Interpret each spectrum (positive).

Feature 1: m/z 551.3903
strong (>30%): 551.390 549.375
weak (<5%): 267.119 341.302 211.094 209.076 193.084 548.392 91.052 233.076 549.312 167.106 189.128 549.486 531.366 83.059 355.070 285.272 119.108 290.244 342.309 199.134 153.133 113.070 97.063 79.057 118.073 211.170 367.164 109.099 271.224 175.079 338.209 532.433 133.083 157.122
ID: Best ion formula, uncertain: C30H56NaO7+. Another ion of the same compound would help confirm this. RT 580 s.

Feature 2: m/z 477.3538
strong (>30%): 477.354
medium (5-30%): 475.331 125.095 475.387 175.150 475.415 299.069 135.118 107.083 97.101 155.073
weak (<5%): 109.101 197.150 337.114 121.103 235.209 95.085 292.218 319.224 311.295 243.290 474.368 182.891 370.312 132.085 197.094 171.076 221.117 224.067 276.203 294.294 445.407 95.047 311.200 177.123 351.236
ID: Small ions: 171.076 C7H11N2O3+, 109.101 C8H13+, 97.101 C7H13+, 95.085 C7H11+. RT 580 s.

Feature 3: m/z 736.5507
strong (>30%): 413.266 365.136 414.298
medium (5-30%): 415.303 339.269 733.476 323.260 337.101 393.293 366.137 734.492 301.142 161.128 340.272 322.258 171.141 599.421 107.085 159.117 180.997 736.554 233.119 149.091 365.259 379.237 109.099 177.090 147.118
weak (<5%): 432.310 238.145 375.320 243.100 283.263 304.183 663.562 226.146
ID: Best ion formula, uncertain: C46H74NO6+. The call may need more than this one scan. RT 585 s.

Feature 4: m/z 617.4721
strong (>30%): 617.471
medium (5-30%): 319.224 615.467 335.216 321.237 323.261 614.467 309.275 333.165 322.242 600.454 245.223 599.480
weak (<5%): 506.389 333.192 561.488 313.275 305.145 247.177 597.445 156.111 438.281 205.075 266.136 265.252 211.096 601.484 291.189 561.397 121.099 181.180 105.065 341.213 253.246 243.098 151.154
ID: Best ion formula, uncertain: C36H66NaO6+. A better scan would help confirm this. RT 586 s.

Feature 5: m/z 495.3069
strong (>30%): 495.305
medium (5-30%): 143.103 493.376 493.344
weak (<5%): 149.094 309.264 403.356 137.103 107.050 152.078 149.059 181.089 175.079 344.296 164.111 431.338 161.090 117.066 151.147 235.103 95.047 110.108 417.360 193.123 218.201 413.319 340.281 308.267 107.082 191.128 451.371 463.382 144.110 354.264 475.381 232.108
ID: Small ions: 151.147 C11H19+, 117.066 C4H9N2O2+, 107.082 C3H11N2O2+. RT 587 s.

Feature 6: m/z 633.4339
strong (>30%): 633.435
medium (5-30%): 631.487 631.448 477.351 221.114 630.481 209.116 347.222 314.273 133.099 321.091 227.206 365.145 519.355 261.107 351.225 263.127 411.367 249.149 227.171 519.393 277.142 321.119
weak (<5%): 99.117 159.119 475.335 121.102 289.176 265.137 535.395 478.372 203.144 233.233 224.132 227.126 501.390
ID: Small ions: 121.102 C9H13+, 99.117 C7H15+. RT 590 s.

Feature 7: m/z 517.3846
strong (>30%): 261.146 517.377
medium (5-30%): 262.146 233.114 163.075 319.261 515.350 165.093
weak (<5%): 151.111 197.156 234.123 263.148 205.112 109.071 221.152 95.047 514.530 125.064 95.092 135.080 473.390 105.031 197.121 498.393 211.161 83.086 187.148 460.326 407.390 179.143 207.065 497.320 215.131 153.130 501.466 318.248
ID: Ion C30H54NaO5+, likely [M+Na]+ of C30H54O5; structure open. A better scan would help confirm this. RT 591 s.
Peak formulas, by exact mass: 319.261 C19H36NaO2+ | 261.146 C14H22NaO3+ | 233.114 C12H18NaO3+ | 163.075 C10H11O2+

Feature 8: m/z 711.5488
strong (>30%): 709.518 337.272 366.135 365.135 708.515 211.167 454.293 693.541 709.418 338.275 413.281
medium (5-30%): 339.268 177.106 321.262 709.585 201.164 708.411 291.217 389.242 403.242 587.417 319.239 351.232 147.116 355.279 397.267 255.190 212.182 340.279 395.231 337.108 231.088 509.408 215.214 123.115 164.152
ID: Losses from the precursor: H2O to 693.541. Small ions: 147.116 C11H15+. RT 591 s.

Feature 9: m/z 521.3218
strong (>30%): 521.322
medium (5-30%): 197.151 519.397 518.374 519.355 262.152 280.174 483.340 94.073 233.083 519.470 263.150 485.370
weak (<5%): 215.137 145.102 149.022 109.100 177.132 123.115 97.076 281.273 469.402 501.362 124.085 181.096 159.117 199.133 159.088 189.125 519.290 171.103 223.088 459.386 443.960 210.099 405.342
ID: Small ions: 159.117 C12H15+, 97.076 C5H9N2+. RT 592 s.

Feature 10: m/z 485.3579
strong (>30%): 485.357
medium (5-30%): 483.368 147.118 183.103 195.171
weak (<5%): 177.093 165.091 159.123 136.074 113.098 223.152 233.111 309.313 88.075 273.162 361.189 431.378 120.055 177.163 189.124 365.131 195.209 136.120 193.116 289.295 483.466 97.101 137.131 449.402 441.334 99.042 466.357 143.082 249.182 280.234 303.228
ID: Small ions: 165.091 C10H13O2+, 159.123 C6H15N4O+, 120.055 C6H6N3+, 97.101 C7H13+. RT 594 s.

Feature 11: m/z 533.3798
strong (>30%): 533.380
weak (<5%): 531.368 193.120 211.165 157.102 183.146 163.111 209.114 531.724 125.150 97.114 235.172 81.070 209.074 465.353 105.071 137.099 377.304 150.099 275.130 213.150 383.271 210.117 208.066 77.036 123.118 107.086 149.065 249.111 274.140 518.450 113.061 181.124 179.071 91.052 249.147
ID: Best ion formula, uncertain: C30H54NaO6+. A better scan would help confirm this. RT 596 s.

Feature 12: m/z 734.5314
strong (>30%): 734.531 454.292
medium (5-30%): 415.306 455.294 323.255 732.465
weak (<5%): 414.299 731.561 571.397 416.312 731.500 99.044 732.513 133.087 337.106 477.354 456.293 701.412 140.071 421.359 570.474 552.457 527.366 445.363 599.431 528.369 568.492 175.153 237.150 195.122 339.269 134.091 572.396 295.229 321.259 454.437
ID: [M+Na]+ of C44H73NO6; a weak lead is CCCCCC=CCC=CCCCCCCCC(=O)OC1CCC2(C)C(CCC3C2CC(O)C2(C)C(C(C)CCC(=O)NCC(=O)O)CCC32)C1 or something close to it. Class: Steroids and steroid derivatives. Another ion of the same compound would help confirm this. RT 600 s.
Peak formulas, by exact mass: 734.531 precursor | 599.431 C37H59O6+ | 570.474 C33H64NO6+ | 552.457 C31H63NNaO5+ | 528.369 C32H50NO5+ | 477.354 C27H50NaO5+ | 454.292 C26H41NNaO4+ | 445.363 C27H50NaO3+ | 415.306 C23H43O6+ | 323.255 C18H36NaO3+ | 140.071 C7H10NO2+ | 99.044 C5H7O2+

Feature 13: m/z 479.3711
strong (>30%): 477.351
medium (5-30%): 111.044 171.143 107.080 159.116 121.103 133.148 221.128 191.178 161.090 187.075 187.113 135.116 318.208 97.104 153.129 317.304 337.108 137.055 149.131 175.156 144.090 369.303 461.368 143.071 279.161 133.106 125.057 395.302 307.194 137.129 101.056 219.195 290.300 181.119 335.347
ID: Best ion formula, uncertain: C29H51O5+. Some main peaks are unassigned, so the spectrum may be mixed. RT 603 s.

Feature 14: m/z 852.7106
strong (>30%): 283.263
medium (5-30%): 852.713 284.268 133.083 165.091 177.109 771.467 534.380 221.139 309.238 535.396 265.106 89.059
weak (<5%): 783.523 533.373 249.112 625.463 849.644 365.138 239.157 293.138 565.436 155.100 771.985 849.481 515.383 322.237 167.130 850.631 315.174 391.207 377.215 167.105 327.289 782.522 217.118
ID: Small ions: 165.091 C10H13O2+, 89.059 C4H9O2+. RT 604 s.

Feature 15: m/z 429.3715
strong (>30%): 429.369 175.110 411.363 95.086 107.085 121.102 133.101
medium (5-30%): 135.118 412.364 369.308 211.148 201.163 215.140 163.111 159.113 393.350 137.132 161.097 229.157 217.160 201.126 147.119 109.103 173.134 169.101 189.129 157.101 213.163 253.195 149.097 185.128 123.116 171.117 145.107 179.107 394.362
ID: Losses from the precursor: 2 H2O to 393.350. Small ions: 171.117 C13H15+, 169.101 C13H13+, 157.101 C12H13+, 137.132 C10H17+, 133.101 C10H13+, 121.102 C9H13+, 107.085 C8H11+, 95.086 C7H11+. RT 605 s.

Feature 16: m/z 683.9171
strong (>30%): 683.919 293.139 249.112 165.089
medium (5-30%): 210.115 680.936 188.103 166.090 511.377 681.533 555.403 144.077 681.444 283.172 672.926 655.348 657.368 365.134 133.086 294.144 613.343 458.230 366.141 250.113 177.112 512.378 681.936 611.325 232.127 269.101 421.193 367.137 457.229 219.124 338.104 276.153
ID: Small ions: 144.077 C5H10N3O2+, 133.086 C6H13O3+. Ranked ion formulas (unconfirmed): C17H17BrClKN5O15+ 0.24. RT 610 s.

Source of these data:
Source: Homo sapiens
Mass spectrometer: maXis
Study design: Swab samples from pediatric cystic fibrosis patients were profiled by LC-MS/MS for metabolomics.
Method: maXis LC-MS/MS
Clinical group: pediatric cystic fibrosis
Title: Pediatric CF samples
Repository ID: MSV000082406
